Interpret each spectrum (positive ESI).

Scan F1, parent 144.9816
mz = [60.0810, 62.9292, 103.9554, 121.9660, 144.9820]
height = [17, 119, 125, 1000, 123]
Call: Likely inorganic or metal-containing ion. Retention 568 s.

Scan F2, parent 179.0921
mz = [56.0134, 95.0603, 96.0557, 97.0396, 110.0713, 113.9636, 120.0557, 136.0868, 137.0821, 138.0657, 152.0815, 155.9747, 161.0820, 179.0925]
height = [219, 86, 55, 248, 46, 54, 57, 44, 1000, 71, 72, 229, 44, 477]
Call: Ion formula probably C8H11N4O+. Retention 565 s.
Annotated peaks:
m/z 56.0134 C2H2NO+ (loss of C6H9N3)
m/z 95.0603 C5H7N2+ (loss of C3H4N2O)
m/z 96.0557 C4H6N3+ (loss of C4H5NO)
m/z 97.0396 C4H5N2O+ (loss of C4H6N2)
m/z 110.0713 C5H8N3+ (loss of C3H3NO)
m/z 120.0557 C6H6N3+ (loss of C2H5NO)
m/z 136.0868 C7H10N3+ (loss of HNCO)
m/z 137.0821 C6H9N4+ (loss of C2H2O)
m/z 138.0657 C6H8N3O+ (loss of C2H3N)
m/z 152.0815 C7H10N3O+ (loss of HCN)
m/z 161.0820 C8H9N4+ (loss of H2O)
m/z 179.0925 C8H11N4O+ precursor

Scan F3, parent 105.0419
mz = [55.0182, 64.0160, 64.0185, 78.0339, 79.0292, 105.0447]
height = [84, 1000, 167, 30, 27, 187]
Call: Ion formula probably C4H6N2Na+. This scan alone may not settle the call. Retention 546 s.
Annotated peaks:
m/z 64.0160 C2H3NNa+ (loss of C2H3N)
m/z 64.0185 C4H2N+ (loss of H4NNa)

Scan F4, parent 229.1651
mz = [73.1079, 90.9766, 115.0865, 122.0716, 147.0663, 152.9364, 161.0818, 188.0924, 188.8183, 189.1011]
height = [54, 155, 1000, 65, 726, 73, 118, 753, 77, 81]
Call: The ion is C10H21N4O2+. This scan alone may not settle the call. Some main peaks are unassigned, so the spectrum may be mixed. Retention 546 s.

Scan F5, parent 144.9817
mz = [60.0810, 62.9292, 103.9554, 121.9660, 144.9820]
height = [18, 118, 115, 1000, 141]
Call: Likely inorganic or metal-containing ion. Retention 561 s.

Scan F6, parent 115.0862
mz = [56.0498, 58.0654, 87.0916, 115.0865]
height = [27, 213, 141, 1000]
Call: Tentatively 1,3-Dimethyl-2-imidazolidinone, CN1CCN(C)C1=O (C5H10N2O, [M+H]+). Retention 555 s.
Annotated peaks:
m/z 56.0498 C3H6N+ (loss of C2H5NO)
m/z 58.0654 C3H8N+ (loss of C2H3NO)
m/z 87.0916 C4H11N2+ (loss of CO)
m/z 115.0865 C5H11N2O+ precursor
Candidates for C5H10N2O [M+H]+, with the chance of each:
1,3-Dimethyl-2-imidazolidinone, CN1CCN(C)C1=O, p=68%
1-methylpiperazin-2-one, CN1CCNCC1=O, p=7%
not listed, p=25%

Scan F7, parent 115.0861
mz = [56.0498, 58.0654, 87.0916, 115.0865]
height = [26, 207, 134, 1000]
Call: Tentatively 1,3-Dimethyl-2-imidazolidinone, CN1CCN(C)C1=O (C5H10N2O, [M+H]+). Retention 560 s.
Annotated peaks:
m/z 56.0498 C3H6N+ (loss of C2H5NO)
m/z 58.0654 C3H8N+ (loss of C2H3NO)
m/z 87.0916 C4H11N2+ (loss of CO)
m/z 115.0865 C5H11N2O+ precursor
Candidates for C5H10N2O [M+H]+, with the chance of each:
1,3-Dimethyl-2-imidazolidinone, CN1CCN(C)C1=O, p=68%
1-methylpiperazin-2-one, CN1CCNCC1=O, p=7%
not listed, p=25%

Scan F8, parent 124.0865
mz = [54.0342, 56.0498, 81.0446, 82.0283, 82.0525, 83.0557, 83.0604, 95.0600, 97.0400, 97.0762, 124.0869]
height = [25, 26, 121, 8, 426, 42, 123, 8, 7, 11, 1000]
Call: C6H10N3+; most likely C6H9N3 as [M+H]+. No structure assigned. Retention 545 s.
Annotated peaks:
m/z 54.0342 C3H4N+ (loss of C3H6N2)
m/z 56.0498 C3H6N+ (loss of C3H4N2)
m/z 81.0446 C4H5N2+ (loss of C2H5N)
m/z 83.0604 C4H7N2+ (loss of C2H3N)
m/z 124.0869 C6H10N3+ precursor

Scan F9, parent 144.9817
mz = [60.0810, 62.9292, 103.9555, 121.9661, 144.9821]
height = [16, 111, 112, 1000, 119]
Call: Likely inorganic or metal-containing ion. Retention 555 s.

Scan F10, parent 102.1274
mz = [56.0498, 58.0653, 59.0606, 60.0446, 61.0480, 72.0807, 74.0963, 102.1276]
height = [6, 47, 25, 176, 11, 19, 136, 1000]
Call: The ion is C6H16N+. Retention 553 s.
Annotated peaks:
m/z 58.0653 C3H8N+ (loss of C3H8)
m/z 72.0807 C4H10N+ (loss of C2H6)
m/z 74.0963 C4H12N+ (loss of C2H4)
m/z 102.1276 C6H16N+ precursor

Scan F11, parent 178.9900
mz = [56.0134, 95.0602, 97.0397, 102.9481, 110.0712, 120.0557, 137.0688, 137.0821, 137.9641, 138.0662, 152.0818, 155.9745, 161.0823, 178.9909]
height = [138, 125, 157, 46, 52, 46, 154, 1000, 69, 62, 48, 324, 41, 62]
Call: No annotation. Retention 568 s.

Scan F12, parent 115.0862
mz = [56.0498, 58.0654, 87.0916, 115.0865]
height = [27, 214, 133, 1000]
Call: Tentatively 1,3-Dimethyl-2-imidazolidinone, CN1CCN(C)C1=O (C5H10N2O, [M+H]+). Retention 544 s.
Annotated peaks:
m/z 56.0498 C3H6N+ (loss of C2H5NO)
m/z 58.0654 C3H8N+ (loss of C2H3NO)
m/z 87.0916 C4H11N2+ (loss of CO)
m/z 115.0865 C5H11N2O+ precursor
Candidates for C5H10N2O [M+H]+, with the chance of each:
1,3-Dimethyl-2-imidazolidinone, CN1CCN(C)C1=O, p=68%
1-methylpiperazin-2-one, CN1CCNCC1=O, p=7%
not listed, p=25%

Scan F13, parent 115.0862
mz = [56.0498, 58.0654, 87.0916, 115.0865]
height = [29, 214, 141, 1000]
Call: Tentatively 1,3-Dimethyl-2-imidazolidinone, CN1CCN(C)C1=O (C5H10N2O, [M+H]+). Retention 549 s.
Annotated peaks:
m/z 56.0498 C3H6N+ (loss of C2H5NO)
m/z 58.0654 C3H8N+ (loss of C2H3NO)
m/z 87.0916 C4H11N2+ (loss of CO)
m/z 115.0865 C5H11N2O+ precursor
Candidates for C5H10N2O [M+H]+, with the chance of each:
1,3-Dimethyl-2-imidazolidinone, CN1CCN(C)C1=O, p=68%
1-methylpiperazin-2-one, CN1CCNCC1=O, p=7%
not listed, p=25%

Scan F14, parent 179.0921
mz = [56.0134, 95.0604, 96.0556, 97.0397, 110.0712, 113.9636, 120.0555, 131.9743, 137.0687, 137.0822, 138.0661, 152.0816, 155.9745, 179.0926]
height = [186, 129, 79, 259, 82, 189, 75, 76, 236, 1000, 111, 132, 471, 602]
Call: Ion formula probably C8H11N4O+. Retention 559 s.
Annotated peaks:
m/z 56.0134 C2H2NO+ (loss of C6H9N3)
m/z 95.0604 C5H7N2+ (loss of C3H4N2O)
m/z 96.0556 C4H6N3+ (loss of C4H5NO)
m/z 97.0397 C4H5N2O+ (loss of C4H6N2)
m/z 110.0712 C5H8N3+ (loss of C3H3NO)
m/z 120.0555 C6H6N3+ (loss of C2H5NO)
m/z 137.0822 C6H9N4+ (loss of C2H2O)
m/z 138.0661 C6H8N3O+ (loss of C2H3N)
m/z 152.0816 C7H10N3O+ (loss of HCN)
m/z 179.0926 C8H11N4O+ precursor

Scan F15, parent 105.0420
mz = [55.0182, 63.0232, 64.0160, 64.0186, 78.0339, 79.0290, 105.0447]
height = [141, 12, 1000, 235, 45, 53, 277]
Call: Ion formula probably C4H6N2Na+. This scan alone may not settle the call. Retention 552 s.
Annotated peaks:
m/z 64.0160 C2H3NNa+ (loss of C2H3N)
m/z 64.0186 C4H2N+ (loss of H4NNa)

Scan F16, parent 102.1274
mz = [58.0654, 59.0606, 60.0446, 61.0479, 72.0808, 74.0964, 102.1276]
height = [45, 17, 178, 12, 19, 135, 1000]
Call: The ion is C6H16N+. Retention 558 s.
Annotated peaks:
m/z 58.0654 C3H8N+ (loss of C3H8)
m/z 72.0808 C4H10N+ (loss of C2H6)
m/z 74.0964 C4H12N+ (loss of C2H4)
m/z 102.1276 C6H16N+ precursor

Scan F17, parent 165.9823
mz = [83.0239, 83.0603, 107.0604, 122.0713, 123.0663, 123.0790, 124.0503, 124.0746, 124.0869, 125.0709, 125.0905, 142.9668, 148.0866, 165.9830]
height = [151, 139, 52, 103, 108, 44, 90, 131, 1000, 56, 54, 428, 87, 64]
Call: Unknown. Retention 559 s.

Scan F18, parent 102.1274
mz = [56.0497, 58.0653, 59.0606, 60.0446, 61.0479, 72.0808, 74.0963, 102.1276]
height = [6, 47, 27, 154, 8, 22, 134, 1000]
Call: The ion is C6H16N+. Likely class: Organonitrogen compounds. Retention 547 s.
Annotated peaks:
m/z 58.0653 C3H8N+ (loss of C3H8)
m/z 72.0808 C4H10N+ (loss of C2H6)
m/z 74.0963 C4H12N+ (loss of C2H4)
m/z 102.1276 C6H16N+ precursor

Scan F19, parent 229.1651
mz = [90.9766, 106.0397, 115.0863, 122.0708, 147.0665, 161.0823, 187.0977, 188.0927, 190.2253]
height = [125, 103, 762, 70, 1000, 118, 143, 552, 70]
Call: The ion is C10H21N4O2+. This scan alone may not settle the call. Some main peaks are unassigned, so the spectrum may be mixed. Retention 557 s.

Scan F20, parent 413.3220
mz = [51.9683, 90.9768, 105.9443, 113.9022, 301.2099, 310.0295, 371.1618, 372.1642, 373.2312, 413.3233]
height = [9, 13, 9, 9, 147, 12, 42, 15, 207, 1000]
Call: Ion formula probably C22H46NaO5+. Another ion of the same compound would help confirm this. Retention 540 s.

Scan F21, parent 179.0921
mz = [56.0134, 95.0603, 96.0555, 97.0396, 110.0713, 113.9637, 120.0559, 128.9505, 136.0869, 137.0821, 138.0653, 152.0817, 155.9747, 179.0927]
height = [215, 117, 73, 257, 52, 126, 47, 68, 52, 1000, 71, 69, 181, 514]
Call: Ion formula probably C8H11N4O+. Retention 553 s.
Annotated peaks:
m/z 56.0134 C2H2NO+ (loss of C6H9N3)
m/z 95.0603 C5H7N2+ (loss of C3H4N2O)
m/z 96.0555 C4H6N3+ (loss of C4H5NO)
m/z 97.0396 C4H5N2O+ (loss of C4H6N2)
m/z 110.0713 C5H8N3+ (loss of C3H3NO)
m/z 120.0559 C6H6N3+ (loss of C2H5NO)
m/z 136.0869 C7H10N3+ (loss of HNCO)
m/z 137.0821 C6H9N4+ (loss of C2H2O)
m/z 138.0653 C6H8N3O+ (loss of C2H3N)
m/z 152.0817 C7H10N3O+ (loss of HCN)
m/z 179.0927 C8H11N4O+ precursor

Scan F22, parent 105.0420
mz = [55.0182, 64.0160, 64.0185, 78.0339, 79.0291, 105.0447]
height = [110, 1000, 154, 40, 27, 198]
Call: Ion formula probably C4H6N2Na+. This scan alone may not settle the call. Retention 565 s.
Annotated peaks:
m/z 64.0160 C2H3NNa+ (loss of C2H3N)
m/z 64.0185 C4H2N+ (loss of H4NNa)

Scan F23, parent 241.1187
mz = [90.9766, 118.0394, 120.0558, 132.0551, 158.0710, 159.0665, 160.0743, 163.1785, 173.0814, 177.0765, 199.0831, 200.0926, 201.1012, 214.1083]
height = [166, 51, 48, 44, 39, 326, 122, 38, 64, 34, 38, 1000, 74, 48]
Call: Ion formula probably C12H13N6+. Retention 557 s.
Annotated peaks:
m/z 118.0394 C6H4N3+ (loss of C6H9N3)
m/z 120.0558 C6H6N3+ (loss of C6H7N3)
m/z 132.0551 C7H6N3+ (loss of C5H7N3)
m/z 159.0665 C8H7N4+ (loss of C4H6N2)
m/z 160.0743 C8H8N4+•
m/z 173.0814 C9H9N4+ (loss of C3H4N2)
m/z 200.0926 C10H10N5+ (loss of C2H3N)
m/z 214.1083 C11H12N5+ (loss of HCN)

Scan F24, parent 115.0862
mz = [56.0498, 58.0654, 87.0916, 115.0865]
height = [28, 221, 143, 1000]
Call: Tentatively 1,3-Dimethyl-2-imidazolidinone, CN1CCN(C)C1=O (C5H10N2O, [M+H]+). Retention 565 s.
Annotated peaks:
m/z 56.0498 C3H6N+ (loss of C2H5NO)
m/z 58.0654 C3H8N+ (loss of C2H3NO)
m/z 87.0916 C4H11N2+ (loss of CO)
m/z 115.0865 C5H11N2O+ precursor
Candidates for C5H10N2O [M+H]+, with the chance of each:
1,3-Dimethyl-2-imidazolidinone, CN1CCN(C)C1=O, p=68%
1-methylpiperazin-2-one, CN1CCNCC1=O, p=7%
not listed, p=25%

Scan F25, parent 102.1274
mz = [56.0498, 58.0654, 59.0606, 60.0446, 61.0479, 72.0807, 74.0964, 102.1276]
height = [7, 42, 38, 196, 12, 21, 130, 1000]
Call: The ion is C6H16N+. Retention 541 s.

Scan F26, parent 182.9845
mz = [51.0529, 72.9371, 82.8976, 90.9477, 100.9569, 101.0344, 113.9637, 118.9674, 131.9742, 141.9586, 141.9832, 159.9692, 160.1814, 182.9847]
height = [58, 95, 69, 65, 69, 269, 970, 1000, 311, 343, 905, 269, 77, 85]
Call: Likely inorganic or metal-containing ion. Retention 565 s.

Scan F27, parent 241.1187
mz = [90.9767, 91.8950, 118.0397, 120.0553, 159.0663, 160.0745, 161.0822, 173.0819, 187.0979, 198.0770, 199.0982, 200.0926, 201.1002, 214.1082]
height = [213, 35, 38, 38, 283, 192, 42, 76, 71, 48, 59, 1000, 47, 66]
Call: Ion formula probably C12H13N6+. Retention 548 s.
Annotated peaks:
m/z 159.0663 C8H7N4+ (loss of C4H6N2)
m/z 160.0745 C8H8N4+•
m/z 161.0822 C8H9N4+ (loss of C4H4N2)
m/z 173.0819 C9H9N4+ (loss of C3H4N2)
m/z 187.0979 C10H11N4+ (loss of C2H2N2)
m/z 198.0770 C10H8N5+ (loss of C2H5N)
m/z 199.0982 C11H11N4+ (loss of CH2N2)
m/z 200.0926 C10H10N5+ (loss of C2H3N)
m/z 214.1082 C11H12N5+ (loss of HCN)

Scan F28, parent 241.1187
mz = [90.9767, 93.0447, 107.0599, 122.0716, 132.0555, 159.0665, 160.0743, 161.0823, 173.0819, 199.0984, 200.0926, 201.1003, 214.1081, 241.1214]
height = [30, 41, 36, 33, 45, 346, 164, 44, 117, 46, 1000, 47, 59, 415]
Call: Ion formula probably C12H13N6+. Retention 539 s.
Annotated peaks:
m/z 93.0447 C5H5N2+ (loss of C7H8N4)
m/z 132.0555 C7H6N3+ (loss of C5H7N3)
m/z 159.0665 C8H7N4+ (loss of C4H6N2)
m/z 160.0743 C8H8N4+•
m/z 161.0823 C8H9N4+ (loss of C4H4N2)
m/z 173.0819 C9H9N4+ (loss of C3H4N2)
m/z 199.0984 C11H11N4+ (loss of CH2N2)
m/z 200.0926 C10H10N5+ (loss of C2H3N)
m/z 214.1081 C11H12N5+ (loss of HCN)
m/z 241.1214 C12H13N6+ precursor

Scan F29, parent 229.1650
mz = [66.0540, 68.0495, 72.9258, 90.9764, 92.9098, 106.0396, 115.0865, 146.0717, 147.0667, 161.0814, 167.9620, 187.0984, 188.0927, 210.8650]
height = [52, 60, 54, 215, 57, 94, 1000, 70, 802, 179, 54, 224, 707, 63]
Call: The ion is C10H21N4O2+. This scan alone may not settle the call. Some main peaks are unassigned, so the spectrum may be mixed. Retention 551 s.

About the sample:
Organism: Varecia variegata
Acquired on: Q Exactive
Preparation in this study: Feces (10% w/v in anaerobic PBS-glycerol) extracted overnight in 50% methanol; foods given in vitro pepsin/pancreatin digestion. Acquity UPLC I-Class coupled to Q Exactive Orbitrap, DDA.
Material: feces
Extract: 50% methanol
Method: LC-MS/MS, Q Exactive, DDA
Title: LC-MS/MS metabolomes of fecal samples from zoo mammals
